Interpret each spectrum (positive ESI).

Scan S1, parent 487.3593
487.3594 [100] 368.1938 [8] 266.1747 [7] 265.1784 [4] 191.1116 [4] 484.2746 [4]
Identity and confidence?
Tentative composition C25H52NaO7+. This ion alone may not settle the call. Retention 7.3 min.

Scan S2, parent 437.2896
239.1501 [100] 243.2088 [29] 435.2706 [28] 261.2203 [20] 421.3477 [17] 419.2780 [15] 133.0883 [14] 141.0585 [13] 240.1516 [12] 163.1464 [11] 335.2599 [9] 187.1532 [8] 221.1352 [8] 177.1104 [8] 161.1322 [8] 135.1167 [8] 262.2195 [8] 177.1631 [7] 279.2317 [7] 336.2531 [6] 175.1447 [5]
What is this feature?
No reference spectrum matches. No confident formula. Precursor loses H2O to 419.2780. Small ions: 161.1322 C12H17+, 135.1167 C10H15+. Retention 7.3 min.

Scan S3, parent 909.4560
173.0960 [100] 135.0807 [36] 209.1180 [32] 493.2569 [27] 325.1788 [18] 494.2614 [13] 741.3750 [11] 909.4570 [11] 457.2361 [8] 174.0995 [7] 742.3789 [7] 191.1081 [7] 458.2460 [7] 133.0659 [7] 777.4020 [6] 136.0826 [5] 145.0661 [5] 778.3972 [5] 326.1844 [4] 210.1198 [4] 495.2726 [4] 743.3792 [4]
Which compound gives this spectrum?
Tentative composition C57H65O10+. Confidence 0.61. Retention 7.4 min.
Structure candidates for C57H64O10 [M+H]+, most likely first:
  CC(C)(c1ccc(OCC(O)COc2ccc(C(C)(C)c3ccc(OCC4CO4)cc3)cc2)cc1)c1ccc(OCC(O)COc2ccc(C(C)(C)c3ccc(OCC4CO4)cc3)cc2)cc1, p=34%
  C#CCOc1ccc(C(C)(C)c2ccc(OCC(O)COc3ccc(C(C)(C)c4ccc(OCC(O)COc5ccc(C(C)(C)c6ccc(OCC(O)CO)cc6)cc5)cc4)cc3)cc2)cc1 (in silico), p=3%
  other, p=63%
Peak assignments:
  173.0960 C12H13O+
  209.1180 C12H17O3+
  325.1788 C21H25O3+
  457.2361 C30H33O4+
  493.2569 C30H37O6+
  741.3750 C48H53O7+
  777.4020 C48H57O9+
  909.4570 precursor

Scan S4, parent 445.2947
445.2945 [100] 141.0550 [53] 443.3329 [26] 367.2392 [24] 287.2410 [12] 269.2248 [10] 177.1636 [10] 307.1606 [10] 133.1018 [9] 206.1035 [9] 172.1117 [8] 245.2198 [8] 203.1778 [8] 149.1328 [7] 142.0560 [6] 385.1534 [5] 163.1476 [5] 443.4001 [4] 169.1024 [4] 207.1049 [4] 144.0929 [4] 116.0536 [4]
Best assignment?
Tentative composition C27H41O5+. Retention 7.7 min.

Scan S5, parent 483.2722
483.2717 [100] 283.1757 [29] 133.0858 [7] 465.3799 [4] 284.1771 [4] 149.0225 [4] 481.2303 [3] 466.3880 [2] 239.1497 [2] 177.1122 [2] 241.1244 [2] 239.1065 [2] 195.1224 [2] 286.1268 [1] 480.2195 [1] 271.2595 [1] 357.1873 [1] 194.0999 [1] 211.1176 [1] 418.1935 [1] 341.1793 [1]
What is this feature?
Composition C27H40NaO6+; not identified further. This ion alone may not settle the call. Retention 7.1 min.

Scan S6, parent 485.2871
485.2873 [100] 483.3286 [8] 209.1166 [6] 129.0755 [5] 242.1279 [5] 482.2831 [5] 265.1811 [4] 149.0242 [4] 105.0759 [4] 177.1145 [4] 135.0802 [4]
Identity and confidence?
Composition C27H42NaO6+; not identified further. This ion alone may not settle the call. Retention 7.6 min.

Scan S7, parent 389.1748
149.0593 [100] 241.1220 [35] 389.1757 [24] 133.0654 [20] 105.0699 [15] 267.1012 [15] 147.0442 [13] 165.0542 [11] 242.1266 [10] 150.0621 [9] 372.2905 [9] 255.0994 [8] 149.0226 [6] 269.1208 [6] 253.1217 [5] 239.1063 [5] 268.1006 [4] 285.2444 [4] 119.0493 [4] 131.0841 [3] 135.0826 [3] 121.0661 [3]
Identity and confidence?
Tentative composition C25H25O4+. Confidence 0.67. Retention 7.4 min.
Structure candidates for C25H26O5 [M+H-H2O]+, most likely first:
  Cc1cc(C=O)c(O)c(Cc2cc(C)cc(Cc3cc(C)cc(CO)c3O)c2O)c1, p=10%
  other, p=90%
Peak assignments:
  105.0699 C8H9+
  133.0654 C9H9O+
  147.0442 C9H7O2+
  149.0226 C8H5O3+
  149.0593 C9H9O2+
  165.0542 C9H9O3+
  239.1063 C16H15O2+
  241.1220 C16H17O2+
  253.1217 C17H17O2+
  267.1012 C17H15O3+
  389.1757 precursor

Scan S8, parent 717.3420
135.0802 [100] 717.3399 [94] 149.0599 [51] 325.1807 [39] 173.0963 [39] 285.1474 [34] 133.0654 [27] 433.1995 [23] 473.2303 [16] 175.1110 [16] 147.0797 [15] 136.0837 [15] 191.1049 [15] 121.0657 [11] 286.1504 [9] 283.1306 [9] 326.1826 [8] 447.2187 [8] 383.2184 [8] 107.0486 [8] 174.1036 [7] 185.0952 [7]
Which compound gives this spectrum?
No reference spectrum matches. No confident formula. Small ions: 121.0657 C8H9O+. Retention 7.8 min.

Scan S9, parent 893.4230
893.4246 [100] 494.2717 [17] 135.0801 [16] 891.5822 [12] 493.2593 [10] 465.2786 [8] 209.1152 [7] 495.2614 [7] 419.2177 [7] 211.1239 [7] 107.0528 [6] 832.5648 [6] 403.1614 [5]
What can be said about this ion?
Ion C54H62NaO10+, likely [M+Na]+ of C54H62O10; structure open. Class: Benzene and substituted derivatives. This ion alone may not settle the call. Confidence 0.85. Retention 7.0 min.
Peak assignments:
  209.1152 C10H18NaO3+
  403.1614 C18H27O10+
  419.2177 C25H32NaO4+
  493.2593 C30H37O6+
  495.2614 C26H39O9+
  893.4246 precursor

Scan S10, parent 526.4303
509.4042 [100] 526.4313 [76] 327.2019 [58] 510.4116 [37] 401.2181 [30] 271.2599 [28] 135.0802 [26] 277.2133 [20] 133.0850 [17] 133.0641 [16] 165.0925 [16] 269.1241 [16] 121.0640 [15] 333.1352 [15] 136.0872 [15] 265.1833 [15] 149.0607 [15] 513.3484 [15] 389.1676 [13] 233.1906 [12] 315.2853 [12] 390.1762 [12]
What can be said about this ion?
Ion C27H60NO8+, likely [M+NH4]+ of C27H56O8; structure open. A better scan would help confirm this. Confidence 0.82. Retention 6.8 min.
Structure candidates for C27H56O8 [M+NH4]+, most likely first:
  CCCCCCCCCCCCCOCCOCCOCCOCCOCCOCCOCCO, p=18%
  CC(C)CCCCCCCCCCOCCOCCOCCOCCOCCOCCOCCO, p=13%
  other, p=69%
Peak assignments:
  121.0640 C8H9O+
  133.0641 C9H9O+
  136.0872 C9H12O+•
  149.0607 C9H9O2+
  233.1906 C16H25O+
  269.1241 C10H21O8+
  327.2019 C14H31O8+
  509.4042 C27H57O8+ loss of NH3
  526.4313 precursor

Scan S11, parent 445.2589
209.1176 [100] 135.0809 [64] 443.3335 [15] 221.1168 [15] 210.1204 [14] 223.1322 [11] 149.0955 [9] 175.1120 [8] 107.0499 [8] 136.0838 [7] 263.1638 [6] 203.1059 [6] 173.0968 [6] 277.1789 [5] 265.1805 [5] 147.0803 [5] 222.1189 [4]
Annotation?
Tentative composition C26H37O6+. Confidence 0.71. Retention 6.7 min.
Peak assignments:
  107.0499 C7H7O+
  147.0803 C10H11O+
  149.0955 C10H13O+
  173.0968 C12H13O+
  175.1120 C12H15O+
  203.1059 C13H15O2+
  209.1176 C12H17O3+
  221.1168 C13H17O3+
  223.1322 C13H19O3+
  263.1638 C16H23O3+
  265.1805 C16H25O3+
  277.1789 C17H25O3+

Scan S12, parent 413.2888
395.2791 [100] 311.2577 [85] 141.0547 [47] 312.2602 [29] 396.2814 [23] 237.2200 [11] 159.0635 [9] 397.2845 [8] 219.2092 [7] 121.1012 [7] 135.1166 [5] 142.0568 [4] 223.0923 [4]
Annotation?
Tentative composition C23H41O6+. Retention 7.5 min.
Peak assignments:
  121.1012 C9H13+
  135.1166 C10H15+
  141.0547 C7H9O3+
  219.2092 C16H27+
  237.2200 C16H29O+
  311.2577 C19H35O3+
  395.2791 C23H39O5+ loss of H2O

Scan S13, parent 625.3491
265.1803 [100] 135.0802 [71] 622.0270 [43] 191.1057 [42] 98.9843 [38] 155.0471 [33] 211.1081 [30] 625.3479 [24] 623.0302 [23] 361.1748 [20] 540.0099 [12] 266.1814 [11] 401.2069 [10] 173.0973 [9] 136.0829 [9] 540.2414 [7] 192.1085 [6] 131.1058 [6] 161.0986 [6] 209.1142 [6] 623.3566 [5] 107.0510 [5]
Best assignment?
Tentative composition C33H54O9P+. Confidence 0.72. Retention 7.0 min.
Peak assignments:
  98.9843 H4O4P+
  131.1058 C7H15O2+
  155.0471 C4H12O4P+
  191.1057 C12H15O2+
  211.1081 C8H20O4P+
  265.1803 C16H25O3+
  361.1748 C17H30O6P+
  401.2069 C20H34O6P+
  625.3479 precursor

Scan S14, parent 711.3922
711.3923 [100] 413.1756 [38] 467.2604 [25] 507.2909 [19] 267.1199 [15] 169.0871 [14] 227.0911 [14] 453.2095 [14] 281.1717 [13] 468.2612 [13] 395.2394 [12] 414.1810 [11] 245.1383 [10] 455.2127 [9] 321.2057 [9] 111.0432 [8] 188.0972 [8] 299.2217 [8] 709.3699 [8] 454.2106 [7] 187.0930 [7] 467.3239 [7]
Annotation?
Ion C35H60NaO13+, likely [M+Na]+ of C35H60O13; structure open. Confidence 0.88. Retention 7.5 min.
Peak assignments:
  111.0432 C6H7O2+
  187.0930 C7H16NaO4+
  227.0911 C11H15O5+
  245.1383 C12H21O5+
  267.1199 C12H20NaO5+
  281.1717 C14H26NaO4+
  299.2217 C17H31O4+
  321.2057 C19H29O4+
  395.2394 C20H36NaO6+
  413.1756 C18H30NaO9+
  467.2604 C23H40NaO8+
  467.3239 C23H47O9+
  507.2909 C26H44NaO8+
  711.3923 precursor

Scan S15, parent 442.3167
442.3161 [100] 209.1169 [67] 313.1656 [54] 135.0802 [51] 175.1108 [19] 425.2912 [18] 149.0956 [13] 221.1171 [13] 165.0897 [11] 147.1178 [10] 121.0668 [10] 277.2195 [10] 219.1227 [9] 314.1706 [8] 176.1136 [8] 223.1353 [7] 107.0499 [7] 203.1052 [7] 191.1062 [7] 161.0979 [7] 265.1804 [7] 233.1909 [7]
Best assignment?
Tentative composition C24H44NO6+. Confidence 0.73. Retention 7.0 min.
Peak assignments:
  107.0499 C7H7O+
  147.1178 C11H15+
  149.0956 C10H13O+
  175.1108 C12H15O+
  191.1062 C12H15O2+
  203.1052 C13H15O2+
  209.1169 C12H17O3+
  219.1227 C10H19O5+
  221.1171 C13H17O3+
  223.1353 C16H17N+•
  233.1909 C16H25O+
  265.1804 C16H25O3+
  313.1656 C16H25O6+
  425.2912 C24H41O6+ loss of NH3
  442.3161 precursor

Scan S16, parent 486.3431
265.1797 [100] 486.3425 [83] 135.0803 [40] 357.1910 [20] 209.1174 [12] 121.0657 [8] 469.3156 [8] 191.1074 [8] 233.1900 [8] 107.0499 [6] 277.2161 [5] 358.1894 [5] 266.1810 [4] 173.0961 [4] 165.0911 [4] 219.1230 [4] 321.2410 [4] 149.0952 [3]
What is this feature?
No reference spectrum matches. Formula candidates: C26H48NO7+ (score 0.88, explains 90%). If right, neutral C26H44O7, [M+NH4]+. If C26H48NO7+: main product ions: 469.3156 C26H45O7+, 357.1910 C18H29O7+, 277.2161 C18H29O2+, 265.1797 C16H25O3+, 233.1900 C16H25O+, 209.1174 C12H17O3+, 191.1074 C12H15O2+, 173.0961 C12H13O+, 121.0657 C8H9O+, 107.0499 C7H7O+. Retention 6.9 min.

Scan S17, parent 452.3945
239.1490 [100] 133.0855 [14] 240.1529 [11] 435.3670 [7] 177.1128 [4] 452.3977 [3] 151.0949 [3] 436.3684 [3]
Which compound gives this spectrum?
[M+NH4]+ of C24H50O6; a weak lead is CCCCCCCCCCCCCCOCCOCCOCCOCCOCCO or something close to it. Class: Organooxygen compounds. Confidence 0.51. Retention 7.8 min.
Structure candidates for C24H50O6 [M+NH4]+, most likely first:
  CCCCCCCCCCCCCCOCCOCCOCCOCCOCCO, p=43%
  CCCCCCCCCCCCC(C)OCCOCCOCCOCCOCCO (in silico), p=5%
  other, p=52%
Peak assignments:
  239.1490 C10H23O6+
  435.3670 C24H51O6+ loss of NH3
  452.3977 precursor

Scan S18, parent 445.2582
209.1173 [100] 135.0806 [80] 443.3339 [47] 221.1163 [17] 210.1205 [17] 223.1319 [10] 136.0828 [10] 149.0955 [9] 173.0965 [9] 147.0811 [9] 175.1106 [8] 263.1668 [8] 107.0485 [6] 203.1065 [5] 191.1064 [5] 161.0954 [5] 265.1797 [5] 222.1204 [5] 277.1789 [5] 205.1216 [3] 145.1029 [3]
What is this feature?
Tentative composition C26H37O6+. Confidence 0.71. Retention 6.8 min.
Peak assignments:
  107.0485 C7H7O+
  147.0811 C10H11O+
  149.0955 C10H13O+
  161.0954 C11H13O+
  173.0965 C12H13O+
  175.1106 C12H15O+
  191.1064 C12H15O2+
  203.1065 C13H15O2+
  209.1173 C12H17O3+
  221.1163 C13H17O3+
  223.1319 C13H19O3+
  265.1797 C16H25O3+
  277.1789 C17H25O3+

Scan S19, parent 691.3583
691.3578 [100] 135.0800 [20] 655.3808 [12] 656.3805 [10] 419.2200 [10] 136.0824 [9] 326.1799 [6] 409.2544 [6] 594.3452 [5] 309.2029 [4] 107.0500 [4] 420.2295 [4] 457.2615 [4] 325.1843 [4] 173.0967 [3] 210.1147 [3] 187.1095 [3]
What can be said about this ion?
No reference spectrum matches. No confident formula. Precursor loses HCl to 655.3808. Small ions: 107.0500 C7H7O+. Retention 7.2 min.

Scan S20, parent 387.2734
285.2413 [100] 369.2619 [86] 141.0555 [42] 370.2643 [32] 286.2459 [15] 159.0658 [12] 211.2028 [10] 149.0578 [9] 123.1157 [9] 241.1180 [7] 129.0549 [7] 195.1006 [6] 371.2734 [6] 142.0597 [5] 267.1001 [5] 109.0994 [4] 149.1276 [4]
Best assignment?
Tentative composition C21H39O6+. Retention 7.3 min.
Peak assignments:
  123.1157 C9H15+
  129.0549 C6H9O3+
  141.0555 C7H9O3+
  159.0658 C7H11O4+
  195.1006 C11H15O3+
  285.2413 C17H33O3+
  369.2619 C21H37O5+ loss of H2O

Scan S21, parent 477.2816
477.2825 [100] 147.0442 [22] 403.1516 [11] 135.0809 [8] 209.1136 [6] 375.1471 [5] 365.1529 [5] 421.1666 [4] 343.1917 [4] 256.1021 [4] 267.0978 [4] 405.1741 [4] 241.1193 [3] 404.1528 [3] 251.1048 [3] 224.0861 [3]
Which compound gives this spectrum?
Tentative composition C25H42NaO7+. A better scan would help confirm this. Retention 6.7 min.

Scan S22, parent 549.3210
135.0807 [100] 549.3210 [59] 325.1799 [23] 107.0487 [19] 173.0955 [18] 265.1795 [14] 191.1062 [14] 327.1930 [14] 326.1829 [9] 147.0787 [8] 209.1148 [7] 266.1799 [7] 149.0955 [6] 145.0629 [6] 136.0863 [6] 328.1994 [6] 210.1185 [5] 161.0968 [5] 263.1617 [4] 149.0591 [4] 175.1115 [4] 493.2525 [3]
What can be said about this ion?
Tentative composition C34H45O6+. Confidence 0.54. Retention 7.2 min.
Peak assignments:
  107.0487 C7H7O+
  149.0591 C9H9O2+
  149.0955 C10H13O+
  161.0968 C11H13O+
  173.0955 C12H13O+
  191.1062 C12H15O2+
  265.1795 C16H25O3+
  325.1799 C21H25O3+
  327.1930 C21H27O3+
  549.3210 precursor

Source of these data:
Sample origin: Cyanobacteria
MS platform: maXis
Data set: Cyanobacteria Plate 32 33 34
Accession: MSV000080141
